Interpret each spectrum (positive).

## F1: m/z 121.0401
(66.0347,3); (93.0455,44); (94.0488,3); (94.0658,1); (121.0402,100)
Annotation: Ion C6H5N2O+, likely [M+H]+ of C6H4N2O; structure open. Confidence 0.78. RT 1.0 min.
Annotated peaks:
- 66.0347 C4H4N+
- 93.0455 C5H5N2+
- 121.0402 precursor

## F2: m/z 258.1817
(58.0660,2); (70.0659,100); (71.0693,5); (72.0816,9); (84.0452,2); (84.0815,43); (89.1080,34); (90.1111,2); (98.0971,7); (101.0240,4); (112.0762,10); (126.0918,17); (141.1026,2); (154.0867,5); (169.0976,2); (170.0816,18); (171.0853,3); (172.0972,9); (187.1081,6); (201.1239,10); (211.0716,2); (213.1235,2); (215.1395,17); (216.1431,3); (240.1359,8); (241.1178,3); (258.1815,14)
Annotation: Ion formula probably C12H24N3O3+. Confidence 0.51. RT 1.0 min.
Annotated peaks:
- 70.0659 C4H8N+
- 72.0816 C4H10N+
- 84.0815 C5H10N+
- 89.1080 C4H13N2+
- 98.0971 C6H12N+
- 112.0762 C6H10NO+
- 126.0918 C7H12NO+
- 154.0867 C8H12NO2+
- 170.0816 C8H12NO3+
- 172.0972 C8H14NO3+
- 187.1081 C8H15N2O3+
- 201.1239 C9H17N2O3+
- 215.1395 C10H19N2O3+
- 258.1815 precursor

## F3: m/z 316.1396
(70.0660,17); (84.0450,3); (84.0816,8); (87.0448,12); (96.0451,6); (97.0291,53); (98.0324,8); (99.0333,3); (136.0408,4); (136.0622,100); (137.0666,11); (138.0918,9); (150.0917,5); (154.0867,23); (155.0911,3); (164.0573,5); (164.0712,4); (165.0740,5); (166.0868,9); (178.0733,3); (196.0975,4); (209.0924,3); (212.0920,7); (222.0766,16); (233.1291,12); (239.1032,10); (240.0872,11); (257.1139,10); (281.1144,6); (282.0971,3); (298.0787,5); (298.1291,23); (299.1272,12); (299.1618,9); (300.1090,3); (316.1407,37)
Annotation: Ion formula probably C14H22NO7+. This scan alone may not settle the call. RT 1.0 min.

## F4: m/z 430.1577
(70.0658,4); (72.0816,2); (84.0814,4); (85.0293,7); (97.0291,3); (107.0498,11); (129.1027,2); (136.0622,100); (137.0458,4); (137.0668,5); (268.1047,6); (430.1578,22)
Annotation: [M+H]+ of C16H23N5O9; a weak lead is Nc1ncnc2c1ncn2C1OC(CO)C(OC2OC(CO)C(O)C(O)C2O)C1O or something close to it. Likely class: Purine nucleosides. Confidence 0.51. RT 1.0 min.
Annotated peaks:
- 70.0658 C4H8N+
- 84.0814 C5H10N+
- 85.0293 C4H5O2+
- 107.0498 C7H7O+
- 136.0622 C5H6N5+
- 430.1578 precursor
Ranked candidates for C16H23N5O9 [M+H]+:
- 24% Nc1ncnc2c1ncn2C1OC(CO)C(OC2OC(CO)C(O)C(O)C2O)C1O
- 7% Nc1ncnc2c1ncn2C1OC(COC2OC(CO)C(O)C(O)C2O)C(O)C1O (in silico)
- 69% something else

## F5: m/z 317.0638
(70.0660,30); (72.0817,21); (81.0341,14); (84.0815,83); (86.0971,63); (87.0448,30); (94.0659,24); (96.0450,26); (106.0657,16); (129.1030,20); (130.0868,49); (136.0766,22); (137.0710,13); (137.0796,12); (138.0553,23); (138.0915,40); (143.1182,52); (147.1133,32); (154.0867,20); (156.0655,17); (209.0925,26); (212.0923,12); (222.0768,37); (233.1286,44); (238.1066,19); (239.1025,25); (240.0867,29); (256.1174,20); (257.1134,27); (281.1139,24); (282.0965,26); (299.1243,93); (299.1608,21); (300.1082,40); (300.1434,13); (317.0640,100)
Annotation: By mass alone: 154.0867 C8H12NO2+, 147.1133 C6H15N2O2+, 138.0553 C7H8NO2+, 136.0766 C8H10NO+, 130.0868 C6H12NO2+, 129.1030 C6H13N2O+, 106.0657 C7H8N+, 96.0450 C5H6NO+, 94.0659 C6H8N+, 87.0448 C4H7O2+, 86.0971 C5H12N+, 84.0815 C5H10N+, 81.0341 C5H5O+, 70.0660 C4H8N+. RT 1.1 min.

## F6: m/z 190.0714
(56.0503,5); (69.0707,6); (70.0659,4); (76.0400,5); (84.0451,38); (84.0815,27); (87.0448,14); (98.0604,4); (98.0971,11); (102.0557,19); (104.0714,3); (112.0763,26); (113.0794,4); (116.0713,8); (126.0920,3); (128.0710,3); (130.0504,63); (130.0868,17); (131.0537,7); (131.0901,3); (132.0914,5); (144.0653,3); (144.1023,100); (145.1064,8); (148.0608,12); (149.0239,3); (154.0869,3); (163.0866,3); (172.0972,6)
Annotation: Tentatively N-acetyl-dl-glutamic acid, CC(=O)NC(CCC(=O)O)C(=O)O (C7H11NO5, [M+H]+). Likely class: Carboxylic acids and derivatives. Confidence 0.54. RT 1.1 min.
Annotated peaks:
- 56.0503 C3H6N+
- 69.0707 C5H9+
- 76.0400 C2H6NO2+
- 84.0451 C4H6NO+
- 84.0815 C5H10N+
- 87.0448 C4H7O2+
- 102.0557 C4H8NO2+
- 112.0763 C6H10NO+
- 116.0713 C5H10NO2+
- 130.0504 C5H8NO3+
- 148.0608 C5H10NO4+
Ranked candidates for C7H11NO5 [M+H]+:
- 54% N-acetyl-dl-glutamic acid, CC(=O)NC(CCC(=O)O)C(=O)O
- 46% something else

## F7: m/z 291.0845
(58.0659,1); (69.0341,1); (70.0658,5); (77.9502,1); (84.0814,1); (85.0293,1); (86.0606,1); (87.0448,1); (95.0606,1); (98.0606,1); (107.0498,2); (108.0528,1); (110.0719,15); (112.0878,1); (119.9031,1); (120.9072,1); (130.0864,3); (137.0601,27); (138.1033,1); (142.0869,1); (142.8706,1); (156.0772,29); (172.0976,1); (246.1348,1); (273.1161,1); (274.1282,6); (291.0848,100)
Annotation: By mass alone: 156.0772 C6H10N3O2+, 110.0719 C5H8N3+, 107.0498 C7H7O+, 70.0658 C4H8N+. RT 1.1 min.

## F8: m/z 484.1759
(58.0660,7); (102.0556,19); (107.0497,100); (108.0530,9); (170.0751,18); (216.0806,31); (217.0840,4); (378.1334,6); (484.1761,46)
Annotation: By mass alone: 107.0497 C7H7O+, 102.0556 C4H8NO2+. RT 1.0 min.

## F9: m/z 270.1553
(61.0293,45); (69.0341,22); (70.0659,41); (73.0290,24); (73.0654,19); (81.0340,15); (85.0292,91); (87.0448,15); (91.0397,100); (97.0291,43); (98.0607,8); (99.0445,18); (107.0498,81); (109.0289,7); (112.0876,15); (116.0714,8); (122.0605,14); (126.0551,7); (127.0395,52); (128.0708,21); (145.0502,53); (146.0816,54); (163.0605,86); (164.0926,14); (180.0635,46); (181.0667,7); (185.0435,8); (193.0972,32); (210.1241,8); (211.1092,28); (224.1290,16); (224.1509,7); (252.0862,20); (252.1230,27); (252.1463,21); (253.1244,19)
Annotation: Ion formula probably C10H24NO7+. Confidence 0.59. RT 1.1 min.
Annotated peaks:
- 61.0293 C2H5O2+
- 69.0341 C4H5O+
- 73.0290 C3H5O2+
- 73.0654 C4H9O+
- 81.0340 C5H5O+
- 85.0292 C4H5O2+
- 87.0448 C4H7O2+
- 91.0397 C3H7O3+
- 97.0291 C5H5O2+
- 99.0445 C5H7O2+
- 107.0498 C7H7O+
- 109.0289 C6H5O2+
- 127.0395 C6H7O3+
- 145.0502 C6H9O4+
- 164.0926 C6H14NO4+
- 224.1509 C9H22NO5+
- 252.1463 C10H22NO6+

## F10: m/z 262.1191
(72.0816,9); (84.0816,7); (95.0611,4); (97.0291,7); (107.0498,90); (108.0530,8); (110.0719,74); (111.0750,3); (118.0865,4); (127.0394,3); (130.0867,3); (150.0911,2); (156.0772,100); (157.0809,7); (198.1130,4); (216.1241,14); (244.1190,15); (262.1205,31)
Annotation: Tentatively O=C(O)C(Cc1cnc[nH]1)NCc1ccc(O)cc1 (C13H15N3O3, [M+H]+). Likely class: Carboxylic acids and derivatives. Confidence 0.57. RT 1.0 min.
Annotated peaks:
- 72.0816 C4H10N+
- 84.0816 C5H10N+
- 95.0611 C5H7N2+
- 97.0291 C5H5O2+
- 107.0498 C7H7O+
- 110.0719 C5H8N3+
- 156.0772 C6H10N3O2+
- 262.1205 precursor
Ranked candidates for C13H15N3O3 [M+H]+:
- 57% O=C(O)C(Cc1cnc[nH]1)NCc1ccc(O)cc1
- 9% O=C(O)C(Cc1cnc[nH]1)NCc1ccccc1O
- 34% something else

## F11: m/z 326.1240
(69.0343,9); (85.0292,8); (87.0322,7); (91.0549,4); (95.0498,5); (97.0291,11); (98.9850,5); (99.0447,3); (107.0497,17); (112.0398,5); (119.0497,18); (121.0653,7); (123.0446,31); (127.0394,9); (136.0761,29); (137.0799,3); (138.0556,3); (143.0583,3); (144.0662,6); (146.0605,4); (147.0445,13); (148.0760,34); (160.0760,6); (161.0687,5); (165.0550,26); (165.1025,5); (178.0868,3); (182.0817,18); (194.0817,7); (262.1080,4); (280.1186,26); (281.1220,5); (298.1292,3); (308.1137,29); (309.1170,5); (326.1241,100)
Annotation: [M+H-H2O]+ of C15H21NO8; probably N-Fructosyl tyrosine, O=C(O)C(Cc1ccc(O)cc1)NCC1(O)OC(CO)C(O)C1O or a near isomer. Likely class: Carboxylic acids and derivatives. Confidence 0.72. RT 1.0 min.
Annotated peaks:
- 69.0343 C4H5O+
- 85.0292 C4H5O2+
- 91.0549 C7H7+
- 95.0498 C6H7O+
- 97.0291 C5H5O2+
- 99.0447 C5H7O2+
- 107.0497 C7H7O+
- 112.0398 C5H6NO2+
- 119.0497 C8H7O+
- 121.0653 C8H9O+
- 123.0446 C7H7O2+
- 127.0394 C6H7O3+
- 136.0761 C8H10NO+
- 138.0556 C7H8NO2+
- 144.0662 C6H10NO3+
- 146.0605 C9H8NO+
- 147.0445 C9H7O2+
- 148.0760 C9H10NO+
- 160.0760 C10H10NO+
- 165.0550 C9H9O3+
- 178.0868 C10H12NO2+
- 182.0817 C9H12NO3+
- 194.0817 C10H12NO3+
- 262.1080 C14H16NO4+
- 280.1186 C14H18NO5+
- 298.1292 C14H20NO6+
- 308.1137 C15H18NO6+
- 326.1241 precursor
Ranked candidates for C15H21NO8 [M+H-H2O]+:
- 25% N-Fructosyl tyrosine, O=C(O)C(Cc1ccc(O)cc1)NCC1(O)OC(CO)C(O)C1O
- 12% N-(1-deoxy-fructopyranos-1-yl)-tyrosine betaine, O=C(O)C(Cc1ccc(O)cc1)NCC1(O)OCC(O)C(O)C1O
- 8% O=C(O)C(Cc1ccc(O)cc1)NCC(=O)C(O)C(O)C(O)CO
- 7% O=C(O)C(Cc1ccc(O)cc1)NC1(CO)OC(CO)C(O)C1O
- 48% something else

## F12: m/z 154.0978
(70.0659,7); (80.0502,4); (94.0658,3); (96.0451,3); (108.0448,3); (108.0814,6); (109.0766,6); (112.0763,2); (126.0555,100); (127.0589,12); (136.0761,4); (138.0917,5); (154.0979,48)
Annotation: Composition C7H12N3O+; not identified further. RT 1.0 min.

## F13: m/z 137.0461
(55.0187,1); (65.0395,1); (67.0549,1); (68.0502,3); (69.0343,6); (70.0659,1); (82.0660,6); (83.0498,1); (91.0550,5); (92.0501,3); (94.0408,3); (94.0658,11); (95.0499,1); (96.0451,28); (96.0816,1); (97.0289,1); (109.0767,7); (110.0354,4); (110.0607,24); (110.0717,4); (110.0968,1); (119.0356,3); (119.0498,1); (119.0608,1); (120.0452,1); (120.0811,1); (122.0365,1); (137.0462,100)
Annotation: Ion C5H5N4O+, likely [M+H]+ of C5H4N4O; structure open. RT 1.0 min.

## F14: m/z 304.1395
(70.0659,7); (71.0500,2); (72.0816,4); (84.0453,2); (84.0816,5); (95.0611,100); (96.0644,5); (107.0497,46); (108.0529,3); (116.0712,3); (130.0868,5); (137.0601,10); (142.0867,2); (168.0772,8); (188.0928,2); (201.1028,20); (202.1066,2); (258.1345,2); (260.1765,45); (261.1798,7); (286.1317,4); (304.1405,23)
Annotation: Composition C13H22NO7+; not identified further. This scan alone may not settle the call. Much of the strong signal is not assigned to this ion. RT 1.1 min.

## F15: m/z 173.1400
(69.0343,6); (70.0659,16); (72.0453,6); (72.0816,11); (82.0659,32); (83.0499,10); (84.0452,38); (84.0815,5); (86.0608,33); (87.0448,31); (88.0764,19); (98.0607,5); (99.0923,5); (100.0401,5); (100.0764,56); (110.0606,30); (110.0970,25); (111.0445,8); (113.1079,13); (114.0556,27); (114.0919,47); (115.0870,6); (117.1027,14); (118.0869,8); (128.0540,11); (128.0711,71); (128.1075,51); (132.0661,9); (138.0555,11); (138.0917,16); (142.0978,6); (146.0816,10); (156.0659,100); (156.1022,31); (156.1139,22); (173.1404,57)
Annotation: Ion formula probably C7H17N4O+. RT 1.0 min.

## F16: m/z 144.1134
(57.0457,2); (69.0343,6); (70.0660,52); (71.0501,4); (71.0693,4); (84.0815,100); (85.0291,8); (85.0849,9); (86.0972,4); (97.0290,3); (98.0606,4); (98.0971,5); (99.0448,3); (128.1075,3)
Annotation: Ion C6H14N3O+, likely [M+H]+ of C6H13N3O; structure open. Confidence 0.77. RT 1.0 min.
Annotated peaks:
- 69.0343 C4H5O+
- 70.0660 C4H8N+
- 71.0501 C4H7O+
- 84.0815 C5H10N+
- 86.0972 C5H12N+

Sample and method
Organism or sample type: Cyrtopodium glutiniferum
MS platform: Q Exactive Plus
Preparation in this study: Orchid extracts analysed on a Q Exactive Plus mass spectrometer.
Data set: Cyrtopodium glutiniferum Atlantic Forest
